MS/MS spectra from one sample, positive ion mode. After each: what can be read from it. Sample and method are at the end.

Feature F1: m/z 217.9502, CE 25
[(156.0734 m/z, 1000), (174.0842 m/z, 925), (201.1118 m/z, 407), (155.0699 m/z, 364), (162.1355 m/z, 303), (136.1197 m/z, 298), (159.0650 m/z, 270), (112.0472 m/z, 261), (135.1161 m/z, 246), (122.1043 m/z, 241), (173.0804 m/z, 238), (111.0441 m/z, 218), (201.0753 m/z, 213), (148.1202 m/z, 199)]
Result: No confident formula. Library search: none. Retention time: 1059 s.

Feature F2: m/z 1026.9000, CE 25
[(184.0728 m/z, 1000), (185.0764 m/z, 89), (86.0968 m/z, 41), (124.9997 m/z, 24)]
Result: [M+H]+ of C61H121N2O7P; a weak lead is CCCCCCCCCCCCC=CC(OC(=O)CCCCCCCCCCCCCCCCCCCCC)C(COP(=O)(O)OCC[N+](C)(C)C)NC(=O)CCCCCCCCCCCCCCCC or something close to it. What was isolated is the M+1 isotope of that ion. Retention time: 1023 s.

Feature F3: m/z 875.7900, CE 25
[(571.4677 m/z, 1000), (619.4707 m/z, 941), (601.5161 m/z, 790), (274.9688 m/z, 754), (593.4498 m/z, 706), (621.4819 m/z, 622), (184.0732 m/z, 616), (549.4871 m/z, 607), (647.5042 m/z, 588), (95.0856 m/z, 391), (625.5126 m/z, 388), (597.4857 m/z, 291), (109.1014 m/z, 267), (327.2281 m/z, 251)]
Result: Small ions: 109.1014 C8H13+, 95.0856 C7H11+. No confident formula. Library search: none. Retention time: 1012 s.

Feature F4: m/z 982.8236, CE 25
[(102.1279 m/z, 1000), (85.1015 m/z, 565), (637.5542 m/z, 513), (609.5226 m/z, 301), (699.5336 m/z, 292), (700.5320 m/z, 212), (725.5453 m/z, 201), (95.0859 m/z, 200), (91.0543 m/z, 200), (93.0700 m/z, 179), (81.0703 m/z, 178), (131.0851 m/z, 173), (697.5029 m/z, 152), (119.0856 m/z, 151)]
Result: Small ions: 131.0851 C10H11+, 119.0856 C9H11+, 102.1279 C6H16N+, 95.0859 C7H11+, 93.0700 C7H9+, 91.0543 C7H7+, 85.1015 C6H13+, 81.0703 C6H9+. No confident formula. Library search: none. Retention time: 1033 s.

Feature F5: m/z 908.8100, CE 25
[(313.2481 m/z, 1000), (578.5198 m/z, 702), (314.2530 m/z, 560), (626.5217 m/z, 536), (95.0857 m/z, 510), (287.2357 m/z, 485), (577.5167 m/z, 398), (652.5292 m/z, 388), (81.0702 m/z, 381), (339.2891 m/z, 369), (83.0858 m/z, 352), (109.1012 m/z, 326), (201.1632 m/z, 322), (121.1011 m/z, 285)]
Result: Small ions: 121.1011 C9H13+, 109.1012 C8H13+, 95.0857 C7H11+, 83.0858 C6H11+, 81.0702 C6H9+. No confident formula. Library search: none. Retention time: 1032 s.

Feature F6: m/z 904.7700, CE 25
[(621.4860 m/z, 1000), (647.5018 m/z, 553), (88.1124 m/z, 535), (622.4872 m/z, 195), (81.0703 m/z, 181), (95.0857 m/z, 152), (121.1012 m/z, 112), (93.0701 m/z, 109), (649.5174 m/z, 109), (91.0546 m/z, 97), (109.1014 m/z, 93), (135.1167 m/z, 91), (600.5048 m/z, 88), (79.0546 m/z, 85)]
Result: Small ions: 135.1167 C10H15+, 121.1012 C9H13+, 109.1014 C8H13+, 95.0857 C7H11+, 93.0701 C7H9+, 91.0546 C7H7+, 88.1124 C5H14N+, 81.0703 C6H9+, 79.0546 C6H7+. No confident formula. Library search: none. The spectrum may be mixed. Retention time: 1028 s.

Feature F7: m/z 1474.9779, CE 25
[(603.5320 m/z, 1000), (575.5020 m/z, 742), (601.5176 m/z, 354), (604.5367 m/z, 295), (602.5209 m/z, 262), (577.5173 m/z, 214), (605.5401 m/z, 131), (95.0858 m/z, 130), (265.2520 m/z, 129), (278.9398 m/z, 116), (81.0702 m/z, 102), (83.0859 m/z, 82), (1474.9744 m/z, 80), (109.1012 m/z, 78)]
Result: Small ions: 109.1012 C8H13+, 95.0858 C7H11+, 83.0859 C6H11+, 81.0702 C6H9+. No confident formula. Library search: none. The spectrum may be mixed. Retention time: 1010 s.

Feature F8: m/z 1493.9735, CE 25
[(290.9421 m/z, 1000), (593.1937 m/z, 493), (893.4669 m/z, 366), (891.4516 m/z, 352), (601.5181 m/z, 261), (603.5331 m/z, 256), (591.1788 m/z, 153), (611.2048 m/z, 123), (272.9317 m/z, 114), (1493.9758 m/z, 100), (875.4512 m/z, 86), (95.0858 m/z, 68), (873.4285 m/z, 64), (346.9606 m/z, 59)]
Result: The ion is C81H148KO17P2+. This ion alone may not settle the call. Some main peaks are unassigned, so the spectrum may be mixed. Retention time: 1007 s.

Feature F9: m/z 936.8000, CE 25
[(591.5336 m/z, 1000), (563.5025 m/z, 608), (95.0858 m/z, 447) = C7H11+, (637.5183 m/z, 415) = C40H70NaO4+, (81.0703 m/z, 356) = C6H9+, (109.1013 m/z, 299) = C8H13+, (589.5171 m/z, 291) = C36H70NaO4+, (649.5192 m/z, 250), (83.0858 m/z, 247) = C6H11+, (121.1011 m/z, 230) = C9H13+, (339.2916 m/z, 211) = C24H37N+•, (93.0702 m/z, 206) = C7H9+, (97.1015 m/z, 200) = C7H13+, (135.1167 m/z, 179) = C10H15+]
Result: Best ion formula, uncertain: C58H107NNaO6+. This ion alone may not settle the call. Retention time: 1028 s.

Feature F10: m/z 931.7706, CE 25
[(931.7698 m/z, 1000) = precursor, (649.5152 m/z, 77) = C41H70NaO4+, (625.5160 m/z, 40) = C39H70NaO4+, (627.5323 m/z, 24) = C39H72NaO4+, (675.5284 m/z, 23), (603.5341 m/z, 22), (647.4982 m/z, 16), (339.2876 m/z, 13) = C19H40NaO3+, (95.0859 m/z, 9) = C7H11+, (653.5507 m/z, 9) = C43H73O4+, (81.0702 m/z, 9) = C6H9+, (599.4972 m/z, 6), (83.0858 m/z, 6) = C6H11+, (621.4843 m/z, 5) = C39H66NaO4+]
Result: Best ion formula, uncertain: C59H104NaO6+. Retention time: 1050 s.

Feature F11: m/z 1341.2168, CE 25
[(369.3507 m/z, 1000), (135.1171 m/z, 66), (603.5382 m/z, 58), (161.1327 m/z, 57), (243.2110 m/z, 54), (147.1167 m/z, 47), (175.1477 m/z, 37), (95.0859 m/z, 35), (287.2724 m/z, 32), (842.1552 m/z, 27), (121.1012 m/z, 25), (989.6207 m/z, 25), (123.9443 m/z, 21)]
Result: Small ions: 161.1327 C12H17+, 135.1171 C10H15+. No confident formula. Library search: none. Retention time: 1053 s.

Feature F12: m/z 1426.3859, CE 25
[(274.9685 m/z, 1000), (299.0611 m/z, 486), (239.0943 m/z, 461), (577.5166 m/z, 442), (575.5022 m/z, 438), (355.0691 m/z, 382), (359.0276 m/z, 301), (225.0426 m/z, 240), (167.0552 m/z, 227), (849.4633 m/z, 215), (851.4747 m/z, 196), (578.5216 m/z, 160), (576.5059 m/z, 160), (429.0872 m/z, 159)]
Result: Likely siloxane background ion. A better scan would help confirm this. Retention time: 1030 s.

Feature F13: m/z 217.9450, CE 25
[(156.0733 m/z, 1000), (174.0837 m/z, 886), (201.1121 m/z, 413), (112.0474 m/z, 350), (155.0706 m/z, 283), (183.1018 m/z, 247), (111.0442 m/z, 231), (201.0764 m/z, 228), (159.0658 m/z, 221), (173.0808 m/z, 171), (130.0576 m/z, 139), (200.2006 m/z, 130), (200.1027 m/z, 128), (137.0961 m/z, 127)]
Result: No confident formula. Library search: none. Retention time: 1040 s.

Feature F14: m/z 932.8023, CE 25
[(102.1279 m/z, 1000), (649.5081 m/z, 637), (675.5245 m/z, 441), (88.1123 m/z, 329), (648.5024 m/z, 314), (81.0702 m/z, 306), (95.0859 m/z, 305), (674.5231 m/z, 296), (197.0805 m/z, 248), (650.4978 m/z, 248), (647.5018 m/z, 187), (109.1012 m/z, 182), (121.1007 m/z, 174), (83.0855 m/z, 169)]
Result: Small ions: 121.1007 C9H13+, 109.1012 C8H13+, 102.1279 C6H16N+, 95.0859 C7H11+, 88.1123 C5H14N+, 83.0855 C6H11+, 81.0702 C6H9+. No confident formula. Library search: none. Retention time: 1032 s.

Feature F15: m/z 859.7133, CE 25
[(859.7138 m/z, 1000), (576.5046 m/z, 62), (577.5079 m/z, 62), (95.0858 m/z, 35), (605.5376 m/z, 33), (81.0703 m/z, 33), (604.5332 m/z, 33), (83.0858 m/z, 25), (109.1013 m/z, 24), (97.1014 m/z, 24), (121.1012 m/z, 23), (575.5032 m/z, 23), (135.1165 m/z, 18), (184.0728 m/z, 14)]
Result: Small ions: 135.1165 C10H15+, 121.1012 C9H13+, 109.1013 C8H13+, 97.1014 C7H13+, 95.0858 C7H11+, 83.0858 C6H11+, 81.0703 C6H9+. No confident formula. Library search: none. Retention time: 1034 s.

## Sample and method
Source: Homo sapiens
MS platform: ABI Sciex 6600 TripleTOF
This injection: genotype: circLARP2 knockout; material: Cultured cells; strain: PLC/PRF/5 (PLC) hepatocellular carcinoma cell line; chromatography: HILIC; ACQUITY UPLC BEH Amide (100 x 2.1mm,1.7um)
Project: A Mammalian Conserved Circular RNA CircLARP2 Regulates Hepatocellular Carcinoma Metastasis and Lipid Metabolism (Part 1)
